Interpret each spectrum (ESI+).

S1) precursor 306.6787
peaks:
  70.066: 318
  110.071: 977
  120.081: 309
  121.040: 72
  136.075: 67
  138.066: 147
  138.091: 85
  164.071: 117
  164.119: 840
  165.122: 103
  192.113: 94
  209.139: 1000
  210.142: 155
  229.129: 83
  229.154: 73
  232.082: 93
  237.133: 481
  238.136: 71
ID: By mass alone: 70.066 C4H8N+. Often a marker: 70.066 (proline immonium); isomers are possible. RT = 207 s

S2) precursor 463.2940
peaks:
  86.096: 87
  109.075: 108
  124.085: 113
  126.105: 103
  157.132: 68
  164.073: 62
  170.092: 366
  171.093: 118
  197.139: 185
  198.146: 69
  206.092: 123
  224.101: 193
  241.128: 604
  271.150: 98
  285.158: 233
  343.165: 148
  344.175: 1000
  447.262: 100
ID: By mass alone: 86.096 C5H12N+. RT = 233 s

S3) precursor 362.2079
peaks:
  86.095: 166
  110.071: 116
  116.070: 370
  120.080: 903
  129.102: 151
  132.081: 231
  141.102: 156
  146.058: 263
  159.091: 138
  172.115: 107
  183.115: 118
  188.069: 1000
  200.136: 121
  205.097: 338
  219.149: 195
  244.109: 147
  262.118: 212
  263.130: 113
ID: [M+H]+ of C19H27N3O4; a weak lead is Phe-Val-Pro, CC(C)C(NC(=O)C(N)Cc1ccccc1)C(=O)N1CCCC1C(=O)O or something close to it. Likely class: Carboxylic acids and derivatives. A better scan would help confirm this. (p = 0.56). RT = 185 s.
Chance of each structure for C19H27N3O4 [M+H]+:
  Phe-Val-Pro, CC(C)C(NC(=O)C(N)Cc1ccccc1)C(=O)N1CCCC1C(=O)O (56%)
  not listed (44%)
Annotated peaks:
  m/z 86.095 C5H12N+
  m/z 110.071 C5H8N3+
  m/z 116.070 C5H10NO2+
  m/z 120.080 C8H10N+
  m/z 129.102 C6H13N2O+
  m/z 132.081 C9H10N+
  m/z 141.102 C7H13N2O+
  m/z 146.058 C9H8NO+
  m/z 159.091 C10H11N2+
  m/z 183.115 C14H15+
  m/z 188.069 C11H10NO2+
  m/z 205.097 C11H13N2O2+
  m/z 219.149 C13H19N2O+
  m/z 262.118 C13H16N3O3+

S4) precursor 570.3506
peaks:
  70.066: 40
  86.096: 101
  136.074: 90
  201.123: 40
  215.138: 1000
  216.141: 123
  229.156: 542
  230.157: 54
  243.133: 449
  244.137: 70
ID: Ion C27H48N5O8+, likely [M+H]+ of C27H47N5O8; structure open. (p = 0.77). RT = 220 s.
Annotated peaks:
  m/z 70.066 C4H8N+
  m/z 86.096 C5H12N+
  m/z 201.123 C9H17N2O3+
  m/z 215.138 C10H19N2O3+
  m/z 229.156 C11H21N2O3+
  m/z 243.133 C11H19N2O4+

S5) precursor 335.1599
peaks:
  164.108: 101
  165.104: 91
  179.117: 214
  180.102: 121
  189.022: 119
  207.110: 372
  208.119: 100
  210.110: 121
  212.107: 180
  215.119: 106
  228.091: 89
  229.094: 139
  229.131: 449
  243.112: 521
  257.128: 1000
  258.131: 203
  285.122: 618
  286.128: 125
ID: Likely calcium adduct ion: CaC11H27N4O5+. (p = 0.56). RT = 238 s

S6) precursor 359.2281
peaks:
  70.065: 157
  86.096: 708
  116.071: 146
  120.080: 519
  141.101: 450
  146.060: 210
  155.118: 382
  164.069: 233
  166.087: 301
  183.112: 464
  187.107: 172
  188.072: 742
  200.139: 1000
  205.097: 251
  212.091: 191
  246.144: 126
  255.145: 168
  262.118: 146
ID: [M+H]+ of C16H30N4O5; a weak lead is Asn-Ile-Leu, CCC(C)C(NC(=O)C(N)CC(N)=O)C(=O)NC(CC(C)C)C(=O)O or something close to it. Likely class: Polypeptides. (p = 0.52). RT = 185 s.
Annotated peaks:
  m/z 70.065 C4H8N+
  m/z 86.096 C5H12N+
  m/z 116.071 C5H10NO2+
  m/z 120.080 C8H10N+
  m/z 141.101 C7H13N2O+
  m/z 146.060 C9H8NO+
  m/z 155.118 C8H15N2O+
  m/z 164.069 C9H10NO2+
  m/z 166.087 C9H12NO2+
  m/z 183.112 C9H15N2O2+
  m/z 187.107 C8H15N2O3+
  m/z 188.072 C11H10NO2+
  m/z 200.139 C9H18N3O2+
  m/z 212.091 C10H14NO4+
  m/z 246.144 C10H20N3O4+
  m/z 255.145 C11H19N4O3+

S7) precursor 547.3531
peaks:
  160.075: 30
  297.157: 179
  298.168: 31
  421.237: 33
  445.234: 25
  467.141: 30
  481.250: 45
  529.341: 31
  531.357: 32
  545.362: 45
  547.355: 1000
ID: Precursor loses H2O to 529.341. Tentative formulas, best first: C34H47N2O4+ (score 0.40, explains 71%). RT = 273 s

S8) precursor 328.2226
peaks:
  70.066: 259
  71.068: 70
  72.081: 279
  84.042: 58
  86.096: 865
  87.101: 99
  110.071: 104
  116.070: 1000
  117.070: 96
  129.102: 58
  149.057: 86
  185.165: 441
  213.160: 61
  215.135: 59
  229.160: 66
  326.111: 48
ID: [M+H]+ of C16H29N3O4; a weak lead is Leu-Val-Pro, CC(C)CC(N)C(=O)NC(C(=O)N1CCCC1C(=O)O)C(C)C or something close to it. Likely class: Carboxylic acids and derivatives. (p = 0.52). RT = 161 s.
Chance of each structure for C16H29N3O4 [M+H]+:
  Ile-Val-Pro, CCC(C)C(N)C(=O)NC(C(=O)N1CCCC1C(=O)O)C(C)C (10%)
  Val-Ile-Pro, CCC(C)C(NC(=O)C(N)C(C)C)C(=O)N1CCCC1C(=O)O (8%)
  Leu-Val-Pro, CC(C)CC(N)C(=O)NC(C(=O)N1CCCC1C(=O)O)C(C)C (6%)
  Val-Leu-Pro, CC(C)CC(NC(=O)C(N)C(C)C)C(=O)N1CCCC1C(=O)O (4%)
  not listed (72%)
Annotated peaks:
  m/z 70.066 C4H8N+
  m/z 72.081 C4H10N+
  m/z 86.096 C5H12N+
  m/z 110.071 C5H8N3+
  m/z 116.070 C5H10NO2+
  m/z 117.070 C9H9+
  m/z 129.102 C6H13N2O+
  m/z 185.165 C10H21N2O+
  m/z 213.160 C11H21N2O2+

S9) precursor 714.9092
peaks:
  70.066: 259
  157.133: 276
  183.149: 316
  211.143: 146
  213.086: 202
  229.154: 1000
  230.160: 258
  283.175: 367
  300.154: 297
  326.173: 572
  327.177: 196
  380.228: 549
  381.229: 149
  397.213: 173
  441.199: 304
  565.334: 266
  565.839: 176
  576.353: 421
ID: By mass alone: 70.066 C4H8N+. Often a marker: 70.066 (proline immonium); isomers are possible. RT = 222 s

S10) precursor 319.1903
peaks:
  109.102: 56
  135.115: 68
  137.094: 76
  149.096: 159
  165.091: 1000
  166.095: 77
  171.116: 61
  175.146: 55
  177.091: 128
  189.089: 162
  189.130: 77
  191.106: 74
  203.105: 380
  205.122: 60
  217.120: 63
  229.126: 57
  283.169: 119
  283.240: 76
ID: Ion C19H27O4+, likely [M+H]+ of C19H26O4; structure open. (p = 0.81). RT = 316 s.
Chance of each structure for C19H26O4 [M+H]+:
  Cc1c(C)c2c(c(C)c1O)C=CC(C)(CCCC(C)C(=O)O)O2 (in silico) (12%)
  not listed (88%)
Annotated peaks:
  m/z 109.102 C8H13+
  m/z 135.115 C10H15+
  m/z 137.094 C9H13O+
  m/z 149.096 C10H13O+
  m/z 165.091 C10H13O2+
  m/z 171.116 C13H15+
  m/z 175.146 C13H19+
  m/z 177.091 C11H13O2+
  m/z 191.106 C12H15O2+
  m/z 203.105 C13H15O2+
  m/z 205.122 C13H17O2+
  m/z 217.120 C14H17O2+
  m/z 283.169 C19H23O2+ loss of 2 H2O

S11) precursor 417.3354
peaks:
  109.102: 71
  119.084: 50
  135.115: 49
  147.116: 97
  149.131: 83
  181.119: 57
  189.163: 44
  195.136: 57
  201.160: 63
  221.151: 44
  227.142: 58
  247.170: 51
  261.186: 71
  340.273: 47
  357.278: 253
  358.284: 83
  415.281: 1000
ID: Tentative composition C27H45O3+. Much of the strong signal is not assigned to this ion. RT = 362 s

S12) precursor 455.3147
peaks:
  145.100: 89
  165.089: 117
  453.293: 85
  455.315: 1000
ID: Tentative composition C27H44NaO4+. Another ion of the same compound would help confirm this. (p = 0.59). RT = 396 s

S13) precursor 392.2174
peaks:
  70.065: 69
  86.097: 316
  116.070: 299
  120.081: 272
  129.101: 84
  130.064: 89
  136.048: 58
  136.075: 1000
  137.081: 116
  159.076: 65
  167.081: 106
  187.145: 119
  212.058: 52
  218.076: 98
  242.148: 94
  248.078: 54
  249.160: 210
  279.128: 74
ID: [M+H]+ of C20H29N3O5; a weak lead is Ile-Tyr-Pro, CCC(C)C(N)C(=O)NC(Cc1ccc(O)cc1)C(=O)N1CCCC1C(=O)O or something close to it. Likely class: Carboxylic acids and derivatives. (p = 0.51). RT = 163 s.
Chance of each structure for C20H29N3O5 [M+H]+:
  Leu-Tyr-Pro, CC(C)CC(N)C(=O)NC(Cc1ccc(O)cc1)C(=O)N1CCCC1C(=O)O (6%)
  Ile-Tyr-Pro, CCC(C)C(N)C(=O)NC(Cc1ccc(O)cc1)C(=O)N1CCCC1C(=O)O (4%)
  not listed (90%)
Annotated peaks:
  m/z 70.065 C4H8N+
  m/z 86.097 C5H12N+
  m/z 116.070 C5H10NO2+
  m/z 120.081 C8H10N+
  m/z 129.101 C6H13N2O+
  m/z 130.064 C9H8N+
  m/z 136.075 C8H10NO+
  m/z 159.076 C6H11N2O3+
  m/z 167.081 C8H11N2O2+
  m/z 187.145 C9H19N2O2+
  m/z 218.076 C7H12N3O5+
  m/z 242.148 C11H20N3O3+
  m/z 249.160 C14H21N2O2+

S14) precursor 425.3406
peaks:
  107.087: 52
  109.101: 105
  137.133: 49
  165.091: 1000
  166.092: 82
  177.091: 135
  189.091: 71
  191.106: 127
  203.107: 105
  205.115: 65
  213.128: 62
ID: Tentatively alpha-Tocotrienol, CC(C)=CCCC(C)=CCCC(C)=CCCC1(C)CCc2c(C)c(O)c(C)c(C)c2O1 (C29H44O2, [M+H]+). Likely class: Prenol lipids. (p = 0.57). RT = 409 s.
Chance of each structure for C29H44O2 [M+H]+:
  alpha-Tocotrienol, CC(C)=CCCC(C)=CCCC(C)=CCCC1(C)CCc2c(C)c(O)c(C)c(C)c2O1 (57%)
  C=CC(=C(C)CCC=C(C)CCCC(C)C)C1(C)CCc2c(C)c(O)c(C)c(C)c2O1 (7%)
  not listed (36%)
Annotated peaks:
  m/z 109.101 C8H13+
  m/z 137.133 C10H17+
  m/z 165.091 C10H13O2+
  m/z 177.091 C11H13O2+
  m/z 189.091 C12H13O2+
  m/z 191.106 C12H15O2+
  m/z 203.107 C13H15O2+
  m/z 213.128 C15H17O+

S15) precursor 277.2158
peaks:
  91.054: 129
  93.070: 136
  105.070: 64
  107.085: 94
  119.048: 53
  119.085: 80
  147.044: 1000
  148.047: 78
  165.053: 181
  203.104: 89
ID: The ion is C18H29O2+. RT = 377 s

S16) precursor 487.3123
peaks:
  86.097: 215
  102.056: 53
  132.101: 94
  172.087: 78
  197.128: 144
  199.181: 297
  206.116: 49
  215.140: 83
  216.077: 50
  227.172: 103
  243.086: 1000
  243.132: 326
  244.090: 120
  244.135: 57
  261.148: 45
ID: By mass alone: 102.056 C4H8NO2+, 86.097 C5H12N+. Often a marker: 86.097 (leucine or isoleucine immonium); isomers are possible. RT = 216 s

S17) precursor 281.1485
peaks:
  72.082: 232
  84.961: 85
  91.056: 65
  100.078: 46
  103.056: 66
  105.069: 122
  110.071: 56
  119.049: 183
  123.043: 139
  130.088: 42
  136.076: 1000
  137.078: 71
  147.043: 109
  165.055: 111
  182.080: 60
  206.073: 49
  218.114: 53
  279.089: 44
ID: Ion C14H21N2O4+, likely [M+H]+ of C14H20N2O4; structure open. Likely class: Carboxylic acids and derivatives. (p = 0.96). RT = 47 s.
Chance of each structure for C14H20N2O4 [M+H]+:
  Val-Tyr, CC(C)C(N)C(=O)NC(Cc1ccc(O)cc1)C(=O)O (30%)
  CCCC(N)C(=O)NC(Cc1ccc(O)cc1)C(=O)O (4%)
  not listed (66%)
Annotated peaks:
  m/z 72.082 C4H10N+
  m/z 105.069 C8H9+
  m/z 119.049 C8H7O+
  m/z 123.043 C7H7O2+
  m/z 136.076 C8H10NO+
  m/z 147.043 C9H7O2+
  m/z 165.055 C9H9O3+
  m/z 182.080 C9H12NO3+ loss of C5H9NO

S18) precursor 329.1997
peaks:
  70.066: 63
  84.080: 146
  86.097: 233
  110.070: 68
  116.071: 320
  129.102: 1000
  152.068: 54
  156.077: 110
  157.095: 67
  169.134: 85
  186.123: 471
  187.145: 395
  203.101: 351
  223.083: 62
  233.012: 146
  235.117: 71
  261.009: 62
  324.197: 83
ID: By mass alone: 169.134 C9H17N2O+, 116.071 C5H10NO2+, 86.097 C5H12N+, 84.080 C5H10N+, 70.066 C4H8N+. Often a marker: 86.097 (leucine or isoleucine immonium); isomers are possible. Tentative formulas, best first: C15H29N4O2S+ (score 0.08, explains 69%). RT = 143 s

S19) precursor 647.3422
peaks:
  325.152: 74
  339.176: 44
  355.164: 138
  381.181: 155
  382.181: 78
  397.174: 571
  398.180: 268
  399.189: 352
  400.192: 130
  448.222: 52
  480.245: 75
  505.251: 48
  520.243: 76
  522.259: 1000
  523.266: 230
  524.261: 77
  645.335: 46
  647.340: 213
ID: Tentative composition C36H47N4O7+. (p = 0.59). RT = 292 s.
Annotated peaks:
  m/z 339.176 C25H23O+
  m/z 355.164 C20H23N2O4+
  m/z 382.181 C26H24NO2+
  m/z 397.174 C22H25N2O5+
  m/z 448.222 C26H30N3O4+
  m/z 480.245 C27H34N3O5+
  m/z 505.251 C33H33N2O3+
  m/z 523.266 C31H39O7+

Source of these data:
Organism: Acinonyx jubatus
MS platform: maXis
Title: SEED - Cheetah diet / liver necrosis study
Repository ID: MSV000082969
